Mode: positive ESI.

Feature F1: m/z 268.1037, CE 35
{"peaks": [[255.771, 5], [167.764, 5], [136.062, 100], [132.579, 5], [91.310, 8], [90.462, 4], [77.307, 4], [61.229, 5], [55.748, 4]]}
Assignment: The ion is C10H14N5O4+. A better scan would help confirm this. tR 23.7 min.
Chance of each structure for C10H13N5O4 [M+H]+: Adenosine, Nc1ncnc2c1ncn2C1OC(CO)C(O)C1O 22%; 2-(hydroxymethyl)-5-(2-imino-1H-purin-9-yl)oxolane-3,4-diol, N=c1nc2c(c[nH]1)ncn2C1OC(CO)C(O)C1O 4%; 2-(6-aminopurin-9-yl)-5-methoxyoxolane-3,4-diol, COC1OC(n2cnc3c(N)ncnc32)C(O)C1O 3%; none of these 71%
Peak assignments: 136.062 C5H6N5+

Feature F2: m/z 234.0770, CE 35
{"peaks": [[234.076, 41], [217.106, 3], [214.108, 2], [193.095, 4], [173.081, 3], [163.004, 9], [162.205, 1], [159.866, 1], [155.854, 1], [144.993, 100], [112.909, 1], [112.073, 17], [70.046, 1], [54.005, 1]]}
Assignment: Likely formula C7H17NO4S ([M+Na]+, ion C7H17NNaO4S+). Class: Organic sulfonic acids and derivatives. tR 23.8 min.
Chance of each structure for C7H17NO4S [M+Na]+: C[N+](C)(CCO)CCCS(=O)(=O)[O-] 32%; none of these 68%
Peak assignments: 112.073 C4H11NNaO+; 144.993 C3H6NaO3S+; 163.004 C3H8NaO4S+; 234.076 precursor

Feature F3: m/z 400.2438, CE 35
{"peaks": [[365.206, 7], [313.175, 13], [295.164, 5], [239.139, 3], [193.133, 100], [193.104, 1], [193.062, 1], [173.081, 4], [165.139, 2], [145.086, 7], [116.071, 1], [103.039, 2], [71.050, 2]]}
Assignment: Ranked ion formulas (unconfirmed): C19H34N3O6+ (97% of fragment height). The first would be C19H33N3O6 as [M+H]+. Under C19H34N3O6+: peaks explained: 365.206 C19H29N2O5+, 313.175 C15H25N2O5+, 295.164 C15H23N2O4+, 193.133 C11H17N2O+, 145.086 C7H13O3+. tR 23.9 min.

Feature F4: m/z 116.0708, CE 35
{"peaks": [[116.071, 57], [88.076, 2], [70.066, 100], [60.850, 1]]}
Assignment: Likely formula C5H9NO2 ([M+H]+, ion C5H10NO2+). Class: Carboxylic acids and derivatives. tR 24.1 min.
Chance of each structure for C5H9NO2 [M+H]+: Proline, O=C(O)C1CCCN1 46%; none of these 54%
Peak assignments: 70.066 C4H8N+; 116.071 precursor

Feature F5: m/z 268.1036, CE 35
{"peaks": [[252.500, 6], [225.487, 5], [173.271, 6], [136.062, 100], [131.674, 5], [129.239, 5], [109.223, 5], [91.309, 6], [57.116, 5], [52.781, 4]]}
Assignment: The ion is C10H14N5O4+. A better scan would help confirm this. tR 24.1 min.
Chance of each structure for C10H13N5O4 [M+H]+: Adenosine, Nc1ncnc2c1ncn2C1OC(CO)C(O)C1O 5%; 2-(hydroxymethyl)-5-(2-imino-1H-purin-9-yl)oxolane-3,4-diol, N=c1nc2c(c[nH]1)ncn2C1OC(CO)C(O)C1O 5%; none of these 90%
Peak assignments: 136.062 C5H6N5+

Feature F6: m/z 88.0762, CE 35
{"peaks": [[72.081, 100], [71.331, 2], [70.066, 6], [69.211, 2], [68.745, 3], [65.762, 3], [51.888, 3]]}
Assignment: The ion is C4H10NO+. tR 24.2 min.

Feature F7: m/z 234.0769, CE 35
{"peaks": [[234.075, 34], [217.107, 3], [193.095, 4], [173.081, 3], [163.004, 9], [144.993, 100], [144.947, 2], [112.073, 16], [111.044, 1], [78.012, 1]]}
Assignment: Likely formula C7H17NO4S ([M+Na]+, ion C7H17NNaO4S+). Class: Organic sulfonic acids and derivatives. tR 24.2 min.
Chance of each structure for C7H17NO4S [M+Na]+: C[N+](C)(CCO)CCCS(=O)(=O)[O-] 32%; none of these 68%
Peak assignments: 112.073 C4H11NNaO+; 144.993 C3H6NaO3S+; 163.004 C3H8NaO4S+; 234.075 precursor

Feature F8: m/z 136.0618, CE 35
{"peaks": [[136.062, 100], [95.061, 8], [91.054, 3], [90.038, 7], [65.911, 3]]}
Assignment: Tentative composition C5H6N5+. The spectrum may be mixed. tR 24.2 min.

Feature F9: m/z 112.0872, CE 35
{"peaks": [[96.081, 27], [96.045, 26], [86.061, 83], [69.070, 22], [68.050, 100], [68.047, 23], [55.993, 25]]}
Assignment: Tentative composition C5H10N3+. Much of the strong signal is not assigned to this ion. tR 24.3 min.

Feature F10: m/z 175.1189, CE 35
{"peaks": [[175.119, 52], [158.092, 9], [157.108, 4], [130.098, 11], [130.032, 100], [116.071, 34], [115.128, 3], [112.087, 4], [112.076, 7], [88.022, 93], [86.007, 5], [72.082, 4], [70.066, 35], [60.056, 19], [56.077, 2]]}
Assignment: [M+H]+ of C6H14N4O2; best candidate, uncertain: Arginine, NC(N)=NCCCC(N)C(=O)O. Much of the strong signal is not assigned to this ion. The spectrum may be mixed. tR 24.3 min.

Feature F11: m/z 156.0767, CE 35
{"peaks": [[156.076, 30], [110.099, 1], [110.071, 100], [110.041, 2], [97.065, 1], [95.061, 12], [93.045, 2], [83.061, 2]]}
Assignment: [M+H]+ of C6H9N3O2; probably histidine, NC(Cc1c[nH]cn1)C(=O)O or a near isomer. Class: Carboxylic acids and derivatives. tR 24.4 min.
Chance of each structure for C6H9N3O2 [M+H]+: histidine, NC(Cc1c[nH]cn1)C(=O)O 49%; none of these 51%
Peak assignments: 95.061 C5H7N2+; 110.071 C5H8N3+; 156.076 precursor

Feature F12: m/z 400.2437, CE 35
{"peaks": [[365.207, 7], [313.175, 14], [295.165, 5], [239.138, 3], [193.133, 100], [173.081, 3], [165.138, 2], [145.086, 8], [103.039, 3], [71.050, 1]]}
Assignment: Ranked ion formulas (unconfirmed): C19H34N3O6+ (100% of fragment height). The first would be C19H33N3O6 as [M+H]+. Under C19H34N3O6+: main product ions: 365.207 C19H29N2O5+, 313.175 C15H25N2O5+, 295.165 C15H23N2O4+, 193.133 C11H17N2O+, 145.086 C7H13O3+. tR 24.4 min.

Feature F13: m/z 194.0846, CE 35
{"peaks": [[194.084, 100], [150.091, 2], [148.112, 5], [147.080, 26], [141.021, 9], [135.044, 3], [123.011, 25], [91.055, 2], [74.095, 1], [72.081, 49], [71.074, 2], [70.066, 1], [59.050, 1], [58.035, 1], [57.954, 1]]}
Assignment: [M+H-H2O]+ of C7H17NO4S; a weak lead is 3-[2-hydroxypropyl(methyl)amino]propane-1-sulfonic acid, CC(O)CN(C)CCCS(=O)(=O)O or something close to it. tR 24.4 min.
Chance of each structure for C7H17NO4S [M+H-H2O]+: 3-[2-hydroxypropyl(methyl)amino]propane-1-sulfonic acid, CC(O)CN(C)CCCS(=O)(=O)O 27%; C[N+](C)(CCO)CCCS(=O)(=O)[O-] 3%; none of these 70%
Peak assignments: 72.081 C4H10N+; 123.011 C3H7O3S+; 194.084 precursor

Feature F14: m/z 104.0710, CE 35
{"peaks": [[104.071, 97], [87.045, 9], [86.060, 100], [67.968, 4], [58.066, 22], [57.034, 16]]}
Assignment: [M+H]+ of C4H9NO2; a weak lead is 3-aminoisobutanoic acid, CC(CN)C(=O)O or something close to it. tR 24.4 min.
Chance of each structure for C4H9NO2 [M+H]+: 3-aminoisobutanoic acid, CC(CN)C(=O)O 40%; none of these 60%
Peak assignments: 57.034 C3H5O+; 58.066 C3H8N+; 86.060 C4H8NO+; 87.045 C4H7O2+; 104.071 precursor

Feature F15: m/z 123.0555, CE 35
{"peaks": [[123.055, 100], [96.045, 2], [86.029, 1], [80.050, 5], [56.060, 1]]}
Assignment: Likely formula C6H6N2O ([M+H]+, ion C6H7N2O+). tR 24.5 min.
Chance of each structure for C6H6N2O [M+H]+: Nicotinamide, NC(=O)c1cccnc1 21%; Isonicotinamide, NC(=O)c1ccncc1 9%; none of these 70%
Peak assignments: 80.050 C5H6N+; 96.045 C5H6NO+; 123.055 precursor

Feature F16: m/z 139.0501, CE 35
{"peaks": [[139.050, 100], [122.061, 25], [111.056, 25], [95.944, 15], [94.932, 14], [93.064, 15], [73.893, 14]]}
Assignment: Tentative composition C6H7N2O2+. The spectrum may be mixed. tR 24.6 min.

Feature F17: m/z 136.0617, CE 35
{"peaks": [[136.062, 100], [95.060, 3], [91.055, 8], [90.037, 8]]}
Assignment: Tentative composition C5H6N5+. A better scan would help confirm this. The spectrum may be mixed. tR 24.8 min.

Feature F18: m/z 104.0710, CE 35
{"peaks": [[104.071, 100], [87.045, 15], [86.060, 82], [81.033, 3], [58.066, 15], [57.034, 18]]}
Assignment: [M+H]+ of C4H9NO2; a weak lead is 3-aminoisobutanoic acid, CC(CN)C(=O)O or something close to it. tR 24.8 min.
Chance of each structure for C4H9NO2 [M+H]+: 3-aminoisobutanoic acid, CC(CN)C(=O)O 40%; none of these 60%
Peak assignments: 57.034 C3H5O+; 58.066 C3H8N+; 86.060 C4H8NO+; 87.045 C4H7O2+; 104.071 precursor

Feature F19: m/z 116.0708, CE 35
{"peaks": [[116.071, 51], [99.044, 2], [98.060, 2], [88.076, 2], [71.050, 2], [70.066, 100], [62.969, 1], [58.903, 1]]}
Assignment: [M+H]+ of C5H9NO2; a weak lead is Proline, O=C(O)C1CCCN1 or something close to it. Class: Carboxylic acids and derivatives. tR 24.9 min.
Chance of each structure for C5H9NO2 [M+H]+: Proline, O=C(O)C1CCCN1 46%; none of these 54%
Peak assignments: 70.066 C4H8N+; 116.071 precursor

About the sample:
Sample origin: Saccharomyces cerevisiae
Instrument: Thermo Q Exactive Orbitrap
Run details: medium: yeast Synthetic Complete Medium; genotype: wild type; material: yeast cells; extract: 80% methanol
Title: A pathogenic role for histone H3 copper reductase activity in a yeast model of Friedreich’s Ataxia
